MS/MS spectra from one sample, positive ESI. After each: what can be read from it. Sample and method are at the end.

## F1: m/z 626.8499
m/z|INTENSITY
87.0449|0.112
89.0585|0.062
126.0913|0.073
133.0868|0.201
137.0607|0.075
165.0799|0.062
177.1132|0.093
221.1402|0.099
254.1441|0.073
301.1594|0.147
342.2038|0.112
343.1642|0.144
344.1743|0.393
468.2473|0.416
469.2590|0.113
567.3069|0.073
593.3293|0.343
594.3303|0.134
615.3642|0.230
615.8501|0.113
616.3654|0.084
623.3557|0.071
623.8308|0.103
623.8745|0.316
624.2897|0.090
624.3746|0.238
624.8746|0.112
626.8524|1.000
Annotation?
By mass alone: 126.0913 C7H12NO+, 87.0449 C4H7O2+. It comes off at 3.5 min.

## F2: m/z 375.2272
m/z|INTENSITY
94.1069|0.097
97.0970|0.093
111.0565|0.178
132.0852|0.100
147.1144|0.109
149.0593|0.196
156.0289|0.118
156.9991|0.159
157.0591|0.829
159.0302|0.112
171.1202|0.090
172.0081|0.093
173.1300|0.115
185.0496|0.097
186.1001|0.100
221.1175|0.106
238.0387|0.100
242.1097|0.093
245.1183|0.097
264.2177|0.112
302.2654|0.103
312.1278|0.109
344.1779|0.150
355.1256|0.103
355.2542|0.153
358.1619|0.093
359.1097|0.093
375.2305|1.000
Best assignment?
Unknown. It comes off at 3.7 min.

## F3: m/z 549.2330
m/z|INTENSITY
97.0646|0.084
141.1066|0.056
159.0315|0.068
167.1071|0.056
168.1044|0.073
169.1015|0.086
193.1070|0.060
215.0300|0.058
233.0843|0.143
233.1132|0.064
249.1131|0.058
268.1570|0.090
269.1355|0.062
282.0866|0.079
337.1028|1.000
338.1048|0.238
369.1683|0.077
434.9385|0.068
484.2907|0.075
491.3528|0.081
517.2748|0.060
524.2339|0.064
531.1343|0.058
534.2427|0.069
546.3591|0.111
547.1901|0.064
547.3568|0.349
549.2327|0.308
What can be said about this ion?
By mass alone: 169.1015 C13H13+, 167.1071 C10H15O2+. It comes off at 4.7 min.

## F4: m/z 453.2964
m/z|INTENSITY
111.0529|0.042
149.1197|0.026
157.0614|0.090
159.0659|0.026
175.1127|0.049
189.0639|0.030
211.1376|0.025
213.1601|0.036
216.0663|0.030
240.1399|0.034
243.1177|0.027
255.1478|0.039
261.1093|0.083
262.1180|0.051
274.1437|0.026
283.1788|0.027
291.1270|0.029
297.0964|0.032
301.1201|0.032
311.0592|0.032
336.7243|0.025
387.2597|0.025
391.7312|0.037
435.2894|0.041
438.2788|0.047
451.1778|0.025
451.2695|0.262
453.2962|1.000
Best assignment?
No confident match or formula. It comes off at 4.0 min.

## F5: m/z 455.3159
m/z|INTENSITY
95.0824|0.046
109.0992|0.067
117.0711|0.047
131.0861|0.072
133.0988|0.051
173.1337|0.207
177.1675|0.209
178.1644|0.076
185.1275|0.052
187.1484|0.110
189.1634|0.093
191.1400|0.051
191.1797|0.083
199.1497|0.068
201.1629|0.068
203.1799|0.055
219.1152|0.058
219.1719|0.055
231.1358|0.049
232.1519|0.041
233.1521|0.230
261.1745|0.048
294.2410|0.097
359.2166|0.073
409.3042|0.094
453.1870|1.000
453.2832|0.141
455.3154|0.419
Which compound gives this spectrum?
Best ion formula, uncertain: C29H43O4+. Much of the strong signal is not assigned to this ion. It comes off at 5.1 min.

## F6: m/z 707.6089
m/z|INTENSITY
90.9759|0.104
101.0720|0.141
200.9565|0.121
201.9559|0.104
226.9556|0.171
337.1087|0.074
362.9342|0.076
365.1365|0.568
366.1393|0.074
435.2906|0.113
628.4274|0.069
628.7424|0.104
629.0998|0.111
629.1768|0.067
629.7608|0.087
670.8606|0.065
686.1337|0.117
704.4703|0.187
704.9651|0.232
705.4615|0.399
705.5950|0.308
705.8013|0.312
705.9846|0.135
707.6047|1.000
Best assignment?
Best ion formula, uncertain: C44H80N2NaO3+. Another ion of the same compound would help confirm this. It comes off at 9.6 min.

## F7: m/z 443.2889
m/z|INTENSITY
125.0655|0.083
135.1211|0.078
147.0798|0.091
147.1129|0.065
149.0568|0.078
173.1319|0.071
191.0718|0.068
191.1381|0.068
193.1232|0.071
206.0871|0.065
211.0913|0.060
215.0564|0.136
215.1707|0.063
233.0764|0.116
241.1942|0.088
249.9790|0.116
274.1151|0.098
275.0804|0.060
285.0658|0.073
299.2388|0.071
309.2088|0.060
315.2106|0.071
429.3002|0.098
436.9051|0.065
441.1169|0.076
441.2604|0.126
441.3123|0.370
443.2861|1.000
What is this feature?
Best ion formula, uncertain: C24H40N2NaO4+. Another ion of the same compound would help confirm this. It comes off at 4.8 min.

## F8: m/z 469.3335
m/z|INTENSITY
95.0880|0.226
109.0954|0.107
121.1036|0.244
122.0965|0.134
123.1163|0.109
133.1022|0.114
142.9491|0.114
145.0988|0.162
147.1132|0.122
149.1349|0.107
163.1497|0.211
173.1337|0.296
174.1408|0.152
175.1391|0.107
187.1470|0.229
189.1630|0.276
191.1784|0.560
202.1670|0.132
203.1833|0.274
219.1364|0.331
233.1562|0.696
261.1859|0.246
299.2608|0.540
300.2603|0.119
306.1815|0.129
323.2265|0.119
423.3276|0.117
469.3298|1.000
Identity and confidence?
Mass differences fit CH2O2 to 423.3276. By mass alone: 123.1163 C9H15+, 122.0965 C8H12N+. It comes off at 5.5 min.

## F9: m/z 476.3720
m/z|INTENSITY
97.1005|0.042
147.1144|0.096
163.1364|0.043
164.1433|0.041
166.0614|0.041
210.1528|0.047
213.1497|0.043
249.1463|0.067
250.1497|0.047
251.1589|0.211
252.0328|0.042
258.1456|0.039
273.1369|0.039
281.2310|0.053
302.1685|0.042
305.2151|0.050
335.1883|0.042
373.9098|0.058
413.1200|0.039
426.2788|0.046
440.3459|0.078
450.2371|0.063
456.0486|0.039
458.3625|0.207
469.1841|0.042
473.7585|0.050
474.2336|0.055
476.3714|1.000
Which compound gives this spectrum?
Best ion formula, uncertain: C29H50NO4+. This scan alone may not settle the call. It comes off at 3.8 min.

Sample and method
Organism: Homo sapiens
MS platform: maXis
Study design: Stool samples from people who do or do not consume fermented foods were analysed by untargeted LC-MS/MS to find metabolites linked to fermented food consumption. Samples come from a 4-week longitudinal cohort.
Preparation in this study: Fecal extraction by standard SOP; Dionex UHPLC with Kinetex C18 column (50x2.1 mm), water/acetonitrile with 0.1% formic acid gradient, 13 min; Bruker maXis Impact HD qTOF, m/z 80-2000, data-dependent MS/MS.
Material: feces
Data set: Danone fermentation study
Tags: fecal, fermentation, fermented foods
